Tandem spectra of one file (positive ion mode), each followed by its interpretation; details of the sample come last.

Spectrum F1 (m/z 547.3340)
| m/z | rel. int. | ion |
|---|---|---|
| 133.0859 | 100 | C6H13O3+ |
| 89.0601 | 75 | C4H9O2+ |
| 177.1136 | 65 | C8H17O4+ |
| 221.1363 | 10 |  |
| 547.3334 | 9 | precursor |
| 131.0712 | 9 | C6H11O3+ |
| 117.0979 | 7 |  |
| 285.1036 | 6 |  |
| 371.2346 | 6 |  |
| 465.1877 | 5 |  |
| 531.2418 | 5 |  |
| 503.3195 | 5 |  |
| 253.1090 | 5 | C13H17O5+ |
| 276.0481 | 5 |  |
| 503.2979 | 4 |  |
| 441.2617 | 4 |  |
| 396.0697 | 4 |  |
| 107.0680 | 4 |  |
Result: Likely dodecaethylene glycol, OCCOCCOCCOCCOCCOCCOCCOCCOCCOCCOCCOCCO (C24H50O13, [M+H]+). Likely class: Organooxygen compounds. Elutes at 0.9 min.
Structure candidates for C24H50O13 [M+H]+, most likely first: dodecaethylene glycol, OCCOCCOCCOCCOCCOCCOCCOCCOCCOCCOCCOCCO (83%) | OCCOCCOCCOCCOCCOCCCCOCCOCCOCCOCCOCCOO (5%) | not listed (12%)

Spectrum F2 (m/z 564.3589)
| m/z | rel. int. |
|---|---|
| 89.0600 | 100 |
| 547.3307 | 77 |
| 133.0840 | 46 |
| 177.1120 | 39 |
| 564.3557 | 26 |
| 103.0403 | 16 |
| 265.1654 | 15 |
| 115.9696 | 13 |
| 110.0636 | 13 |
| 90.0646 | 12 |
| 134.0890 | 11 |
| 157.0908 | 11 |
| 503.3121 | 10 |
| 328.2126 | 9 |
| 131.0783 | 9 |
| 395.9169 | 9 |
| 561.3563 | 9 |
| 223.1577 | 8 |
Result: Likely dodecaethylene glycol, OCCOCCOCCOCCOCCOCCOCCOCCOCCOCCOCCOCCO (C24H50O13, [M+NH4]+). Elutes at 1.0 min.

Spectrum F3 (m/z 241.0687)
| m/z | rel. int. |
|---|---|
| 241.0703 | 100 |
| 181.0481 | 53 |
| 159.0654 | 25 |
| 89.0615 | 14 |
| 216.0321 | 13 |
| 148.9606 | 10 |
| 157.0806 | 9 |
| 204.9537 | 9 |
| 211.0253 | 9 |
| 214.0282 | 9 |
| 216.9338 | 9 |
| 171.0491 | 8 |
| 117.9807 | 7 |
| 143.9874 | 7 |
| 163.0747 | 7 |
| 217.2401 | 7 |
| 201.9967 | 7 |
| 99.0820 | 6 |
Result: Tentatively triacetin, CC(=O)OCC(COC(C)=O)OC(C)=O or a related isomer (C9H14O6, [M+Na]+). Elutes at 1.0 min.

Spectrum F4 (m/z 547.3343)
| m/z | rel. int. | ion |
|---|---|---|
| 89.0607 | 100 | C4H9O2+ |
| 133.0869 | 87 | C6H13O3+ |
| 177.1119 | 54 |  |
| 131.0705 | 19 | C6H11O3+ |
| 221.1385 | 14 | C10H21O5+ |
| 175.1010 | 10 |  |
| 547.3330 | 10 | precursor |
| 246.0601 | 10 |  |
| 222.1482 | 9 |  |
| 219.1241 | 8 | C10H19O5+ |
| 283.1772 | 8 | C12H27O7+ |
| 490.0151 | 8 |  |
| 134.0880 | 7 |  |
| 217.1013 | 7 | C17H13+ |
| 319.1638 | 7 |  |
| 378.1602 | 7 |  |
| 397.2453 | 7 | C18H37O9+ |
| 107.0709 | 6 | C4H11O3+ |
Result: Likely dodecaethylene glycol, OCCOCCOCCOCCOCCOCCOCCOCCOCCOCCOCCOCCO (C24H50O13, [M+H]+). Likely class: Organooxygen compounds. Elutes at 1.0 min.
Structure candidates for C24H50O13 [M+H]+, most likely first: dodecaethylene glycol, OCCOCCOCCOCCOCCOCCOCCOCCOCCOCCOCCOCCO (83%) | OCCOCCOCCOCCOCCOCCCCOCCOCCOCCOCCOCCOO (4%) | not listed (13%)

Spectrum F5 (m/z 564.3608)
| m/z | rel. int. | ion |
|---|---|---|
| 547.3288 | 100 |  |
| 177.1140 | 85 | C8H17O4+ |
| 89.0610 | 56 | C4H9O2+ |
| 133.0863 | 54 | C6H13O3+ |
| 564.3549 | 31 |  |
| 87.0436 | 22 | C4H7O2+ |
| 283.1781 | 16 | C15H25NO4+• |
| 175.0992 | 13 | C11H13NO+• |
| 221.1334 | 12 | C17H17+ |
| 265.1652 | 11 | C12H25O6+ |
| 375.2673 | 9 |  |
| 492.2115 | 9 |  |
| 450.9245 | 8 |  |
| 274.7077 | 8 |  |
| 546.6856 | 7 |  |
| 548.3702 | 7 |  |
| 211.0020 | 7 |  |
| 373.2262 | 7 |  |
Result: Composition C24H54NO13+; not identified further. Likely class: Organooxygen compounds. Elutes at 1.0 min.

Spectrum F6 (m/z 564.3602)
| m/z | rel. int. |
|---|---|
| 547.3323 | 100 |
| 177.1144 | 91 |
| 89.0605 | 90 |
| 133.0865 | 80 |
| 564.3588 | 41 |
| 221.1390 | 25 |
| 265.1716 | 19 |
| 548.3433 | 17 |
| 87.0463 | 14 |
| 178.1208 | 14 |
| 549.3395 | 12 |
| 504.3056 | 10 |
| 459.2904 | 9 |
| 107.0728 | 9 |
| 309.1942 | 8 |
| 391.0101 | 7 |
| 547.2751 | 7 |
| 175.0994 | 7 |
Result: Composition C24H54NO13+; not identified further. This scan alone may not settle the call. Elutes at 1.0 min.

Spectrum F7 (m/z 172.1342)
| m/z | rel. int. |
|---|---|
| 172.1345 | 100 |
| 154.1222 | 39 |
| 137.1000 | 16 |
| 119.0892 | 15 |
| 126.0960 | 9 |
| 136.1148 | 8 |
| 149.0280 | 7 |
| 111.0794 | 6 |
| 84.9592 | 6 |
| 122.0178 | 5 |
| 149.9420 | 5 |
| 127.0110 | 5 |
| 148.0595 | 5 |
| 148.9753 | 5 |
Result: Ion formula probably C9H18NO2+. Elutes at 1.1 min.

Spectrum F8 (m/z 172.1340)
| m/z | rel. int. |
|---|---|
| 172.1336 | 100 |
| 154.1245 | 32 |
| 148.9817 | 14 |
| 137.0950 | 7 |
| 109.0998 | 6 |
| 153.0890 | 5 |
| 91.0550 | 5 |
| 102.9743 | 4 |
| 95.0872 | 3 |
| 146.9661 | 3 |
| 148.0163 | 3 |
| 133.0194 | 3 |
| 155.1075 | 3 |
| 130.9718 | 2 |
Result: Composition C9H18NO2+; not identified further. This scan alone may not settle the call. Elutes at 1.1 min.

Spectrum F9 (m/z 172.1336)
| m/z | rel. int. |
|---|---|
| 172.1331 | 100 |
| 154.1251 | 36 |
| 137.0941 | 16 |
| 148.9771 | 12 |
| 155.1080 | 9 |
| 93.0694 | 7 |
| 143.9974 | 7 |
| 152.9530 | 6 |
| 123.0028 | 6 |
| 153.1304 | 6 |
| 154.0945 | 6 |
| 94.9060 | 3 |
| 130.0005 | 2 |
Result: Composition C9H18NO2+; not identified further. Elutes at 1.1 min.

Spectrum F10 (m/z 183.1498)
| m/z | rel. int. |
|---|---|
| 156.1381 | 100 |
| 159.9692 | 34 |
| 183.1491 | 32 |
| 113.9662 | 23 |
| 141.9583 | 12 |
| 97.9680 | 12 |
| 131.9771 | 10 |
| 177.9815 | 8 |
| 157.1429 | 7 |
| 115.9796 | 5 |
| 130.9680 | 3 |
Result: Composition C10H19N2O+; not identified further. This scan alone may not settle the call. Elutes at 1.2 min.

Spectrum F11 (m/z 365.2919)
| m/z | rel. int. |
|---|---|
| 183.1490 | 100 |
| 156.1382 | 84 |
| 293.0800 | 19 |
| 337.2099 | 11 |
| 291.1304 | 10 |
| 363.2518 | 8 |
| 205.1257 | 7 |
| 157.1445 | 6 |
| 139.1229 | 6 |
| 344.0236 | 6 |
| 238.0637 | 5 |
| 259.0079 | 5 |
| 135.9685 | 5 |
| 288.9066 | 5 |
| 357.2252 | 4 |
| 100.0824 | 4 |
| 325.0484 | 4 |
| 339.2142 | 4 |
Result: Ion formula probably C20H37N4O2+. Another ion of the same compound would help confirm this. Elutes at 1.4 min.

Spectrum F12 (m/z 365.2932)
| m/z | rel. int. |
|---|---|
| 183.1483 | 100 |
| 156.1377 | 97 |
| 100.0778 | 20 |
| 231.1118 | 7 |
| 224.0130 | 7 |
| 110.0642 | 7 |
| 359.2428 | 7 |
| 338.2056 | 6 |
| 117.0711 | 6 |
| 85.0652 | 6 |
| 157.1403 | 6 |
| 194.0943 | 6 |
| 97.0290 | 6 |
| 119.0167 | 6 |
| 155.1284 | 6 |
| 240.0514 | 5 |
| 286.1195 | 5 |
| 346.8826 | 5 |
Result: The ion at 183.1483 would be the monomer if this is a proton-bound dimer. Fragments with one fitting formula: 117.0711 C9H9+, 97.0290 C5H5O2+, 85.0652 C5H9O+. No formula scored well. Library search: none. Elutes at 1.4 min.

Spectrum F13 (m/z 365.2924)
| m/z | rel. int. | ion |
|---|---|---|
| 156.1392 | 100 | C9H18NO+ |
| 183.1500 | 90 | C10H19N2O+ |
| 184.1516 | 21 |  |
| 290.9715 | 10 |  |
| 363.1386 | 9 |  |
| 337.1991 | 8 |  |
| 171.1426 | 7 |  |
| 177.0289 | 7 |  |
| 354.3618 | 7 |  |
| 235.1049 | 6 |  |
| 358.0370 | 6 |  |
| 347.3141 | 6 |  |
| 257.0667 | 6 |  |
| 354.1982 | 6 |  |
| 185.9228 | 6 |  |
| 143.0686 | 5 |  |
| 135.0623 | 5 |  |
| 341.2239 | 5 |  |
Result: Ion formula probably C20H37N4O2+. Another ion of the same compound would help confirm this. Elutes at 1.4 min.

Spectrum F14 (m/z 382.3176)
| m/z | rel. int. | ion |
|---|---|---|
| 183.1487 | 100 |  |
| 156.1389 | 80 | C9H18NO+ |
| 293.6974 | 23 |  |
| 199.1291 | 20 |  |
| 184.1550 | 17 |  |
| 189.0838 | 12 |  |
| 205.1288 | 10 |  |
| 211.0636 | 10 |  |
| 355.1978 | 9 |  |
| 289.2046 | 8 |  |
| 375.1014 | 8 |  |
| 144.1008 | 8 |  |
| 264.0240 | 7 |  |
| 230.1045 | 7 |  |
| 204.8925 | 7 |  |
| 245.1289 | 7 |  |
| 262.0864 | 7 |  |
| 340.1829 | 7 |  |
Result: Ion formula probably C20H40N5O2+. Another ion of the same compound would help confirm this. Elutes at 1.4 min.

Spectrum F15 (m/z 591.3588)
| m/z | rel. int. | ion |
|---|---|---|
| 89.0609 | 100 | C4H9O2+ |
| 133.0861 | 100 | C6H13O3+ |
| 177.1122 | 95 | C8H17O4+ |
| 87.0455 | 36 | C4H7O2+ |
| 221.1381 | 31 |  |
| 591.3543 | 30 |  |
| 131.0703 | 20 | C6H11O3+ |
| 107.0734 | 14 |  |
| 472.7968 | 11 |  |
| 159.0897 | 11 |  |
| 182.1069 | 11 |  |
| 471.1321 | 11 |  |
| 282.1819 | 10 |  |
| 329.1806 | 10 |  |
| 343.0062 | 10 |  |
| 252.0864 | 9 |  |
| 305.2382 | 9 |  |
| 373.2443 | 9 |  |
Result: Likely HO-PEG13-OH, OCCOCCOCCOCCOCCOCCOCCOCCOCCOCCOCCOCCOCCO (C26H54O14, [M+H]+). Likely class: Organooxygen compounds. Elutes at 1.5 min.
Structure candidates for C26H54O14 [M+H]+, most likely first: HO-PEG13-OH, OCCOCCOCCOCCOCCOCCOCCOCCOCCOCCOCCOCCOCCO (83%) | not listed (17%)

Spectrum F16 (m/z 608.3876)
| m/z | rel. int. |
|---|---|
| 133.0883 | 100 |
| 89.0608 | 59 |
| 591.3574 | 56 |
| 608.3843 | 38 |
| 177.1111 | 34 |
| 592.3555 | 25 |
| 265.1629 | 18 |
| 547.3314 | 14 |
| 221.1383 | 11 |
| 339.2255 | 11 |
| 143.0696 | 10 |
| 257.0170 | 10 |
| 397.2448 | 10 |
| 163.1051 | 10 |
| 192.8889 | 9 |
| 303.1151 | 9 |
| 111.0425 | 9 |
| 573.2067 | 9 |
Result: Composition C26H58NO14+; not identified further. Elutes at 1.5 min.

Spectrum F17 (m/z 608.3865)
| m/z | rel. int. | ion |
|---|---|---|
| 177.1136 | 100 | C8H17O4+ |
| 591.3609 | 94 | C26H55O14+ loss of NH3 |
| 133.0866 | 93 | C6H13O3+ |
| 608.3851 | 58 | precursor |
| 89.0592 | 49 |  |
| 592.3625 | 43 |  |
| 221.1392 | 32 | C10H21O5+ |
| 131.0683 | 12 |  |
| 178.1153 | 12 |  |
| 397.2430 | 10 |  |
| 327.1956 | 10 | C21H27O3+ |
| 202.0833 | 9 |  |
| 497.8933 | 9 |  |
| 245.2271 | 9 | C18H29+ |
| 586.8384 | 9 |  |
| 494.7333 | 8 |  |
| 332.0878 | 8 |  |
| 407.8768 | 8 |  |
Result: Likely HO-PEG13-OH, OCCOCCOCCOCCOCCOCCOCCOCCOCCOCCOCCOCCOCCO (C26H54O14, [M+NH4]+). This scan alone may not settle the call. Elutes at 1.5 min.
Structure candidates for C26H54O14 [M+NH4]+, most likely first: HO-PEG13-OH, OCCOCCOCCOCCOCCOCCOCCOCCOCCOCCOCCOCCOCCO (78%) | not listed (22%)

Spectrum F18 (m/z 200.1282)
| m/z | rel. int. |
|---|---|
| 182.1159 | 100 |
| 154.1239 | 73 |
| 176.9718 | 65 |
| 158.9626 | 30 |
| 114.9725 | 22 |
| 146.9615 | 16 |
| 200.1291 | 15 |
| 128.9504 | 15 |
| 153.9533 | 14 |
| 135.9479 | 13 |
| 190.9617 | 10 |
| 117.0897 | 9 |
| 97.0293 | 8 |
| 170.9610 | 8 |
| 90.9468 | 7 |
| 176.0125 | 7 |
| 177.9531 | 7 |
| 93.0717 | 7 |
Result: Composition C10H18NO3+; not identified further. Elutes at 1.6 min.

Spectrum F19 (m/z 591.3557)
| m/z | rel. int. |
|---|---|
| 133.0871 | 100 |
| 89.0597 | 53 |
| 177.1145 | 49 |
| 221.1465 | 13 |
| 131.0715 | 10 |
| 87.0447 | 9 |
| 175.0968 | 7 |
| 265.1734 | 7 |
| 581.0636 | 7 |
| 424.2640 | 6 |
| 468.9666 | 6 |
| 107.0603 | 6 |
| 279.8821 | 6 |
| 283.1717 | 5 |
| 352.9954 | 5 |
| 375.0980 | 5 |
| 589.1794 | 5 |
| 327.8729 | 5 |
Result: Fragments with one fitting formula: 133.0871 C6H13O3+, 131.0715 C6H11O3+, 107.0603 C6H7N2+, 89.0597 C4H9O2+, 87.0447 C4H7O2+. Often a marker: 133.0871 (polyethylene glycol unit), 89.0597 (polyethylene glycol unit); isomers are possible. No formula scored well. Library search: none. Elutes at 1.6 min.

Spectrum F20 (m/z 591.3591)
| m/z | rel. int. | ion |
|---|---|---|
| 89.0607 | 100 | C4H9O2+ |
| 133.0864 | 71 | C6H13O3+ |
| 177.1104 | 36 |  |
| 591.3641 | 28 | precursor |
| 158.1212 | 17 |  |
| 435.4114 | 13 |  |
| 195.0951 | 12 |  |
| 280.0872 | 11 |  |
| 117.0951 | 10 |  |
| 175.0943 | 10 |  |
| 219.1180 | 10 | C17H15+ |
| 459.2867 | 9 |  |
| 477.3285 | 9 |  |
| 503.3052 | 9 |  |
| 192.0676 | 9 |  |
| 107.0779 | 8 |  |
| 378.9507 | 8 |  |
| 427.0564 | 8 |  |
Result: Likely HO-PEG13-OH, OCCOCCOCCOCCOCCOCCOCCOCCOCCOCCOCCOCCOCCO (C26H54O14, [M+H]+). Likely class: Organooxygen compounds. Elutes at 1.6 min.
Structure candidates for C26H54O14 [M+H]+, most likely first: HO-PEG13-OH, OCCOCCOCCOCCOCCOCCOCCOCCOCCOCCOCCOCCOCCO (83%) | not listed (17%)

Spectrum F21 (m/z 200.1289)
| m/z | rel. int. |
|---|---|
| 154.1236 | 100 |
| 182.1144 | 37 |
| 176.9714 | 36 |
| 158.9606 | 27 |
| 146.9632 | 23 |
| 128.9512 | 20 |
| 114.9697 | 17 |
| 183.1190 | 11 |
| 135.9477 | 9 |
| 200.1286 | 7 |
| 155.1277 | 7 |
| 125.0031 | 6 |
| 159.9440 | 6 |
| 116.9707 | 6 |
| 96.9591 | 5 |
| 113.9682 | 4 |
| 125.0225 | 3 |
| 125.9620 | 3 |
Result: Composition C10H18NO3+; not identified further. Elutes at 1.6 min.

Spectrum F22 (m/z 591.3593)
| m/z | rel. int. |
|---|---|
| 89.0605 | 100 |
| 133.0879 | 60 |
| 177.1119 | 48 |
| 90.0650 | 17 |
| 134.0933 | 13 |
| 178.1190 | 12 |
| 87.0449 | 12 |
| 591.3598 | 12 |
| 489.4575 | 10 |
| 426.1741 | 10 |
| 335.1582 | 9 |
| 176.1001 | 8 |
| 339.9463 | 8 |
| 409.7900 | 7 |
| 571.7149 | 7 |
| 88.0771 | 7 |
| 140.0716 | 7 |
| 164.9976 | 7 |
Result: Likely HO-PEG13-OH, OCCOCCOCCOCCOCCOCCOCCOCCOCCOCCOCCOCCOCCO (C26H54O14, [M+H]+). Elutes at 1.6 min.

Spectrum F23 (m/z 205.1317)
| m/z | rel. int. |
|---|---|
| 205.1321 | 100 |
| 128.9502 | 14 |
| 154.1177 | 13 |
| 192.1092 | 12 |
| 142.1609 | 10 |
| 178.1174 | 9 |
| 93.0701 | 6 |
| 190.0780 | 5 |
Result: Composition C10H18N2NaO+; not identified further. This scan alone may not settle the call. Elutes at 1.7 min.

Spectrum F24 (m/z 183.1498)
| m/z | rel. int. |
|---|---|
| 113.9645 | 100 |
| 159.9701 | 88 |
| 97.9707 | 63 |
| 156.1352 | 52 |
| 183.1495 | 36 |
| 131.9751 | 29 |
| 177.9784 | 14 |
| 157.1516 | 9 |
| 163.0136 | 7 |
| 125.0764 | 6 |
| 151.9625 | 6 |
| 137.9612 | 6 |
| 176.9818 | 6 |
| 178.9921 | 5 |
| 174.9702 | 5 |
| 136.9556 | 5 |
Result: Composition C10H19N2O+; not identified further. This scan alone may not settle the call. Much of the strong signal is not assigned to this ion. Elutes at 1.7 min.

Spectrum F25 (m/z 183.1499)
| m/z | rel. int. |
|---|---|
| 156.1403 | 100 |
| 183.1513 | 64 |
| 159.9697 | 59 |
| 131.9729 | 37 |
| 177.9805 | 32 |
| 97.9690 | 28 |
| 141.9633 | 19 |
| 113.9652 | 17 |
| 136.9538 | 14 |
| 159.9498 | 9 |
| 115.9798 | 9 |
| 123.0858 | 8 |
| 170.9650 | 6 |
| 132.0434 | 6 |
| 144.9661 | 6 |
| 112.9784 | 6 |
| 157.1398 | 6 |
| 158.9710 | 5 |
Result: Composition C10H19N2O+; not identified further. This scan alone may not settle the call. Much of the strong signal is not assigned to this ion. Elutes at 1.7 min.

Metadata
Organism or sample type: Homo sapiens
Acquired on: maXis
This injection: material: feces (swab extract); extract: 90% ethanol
Dataset: AMG 500 09202016
Repository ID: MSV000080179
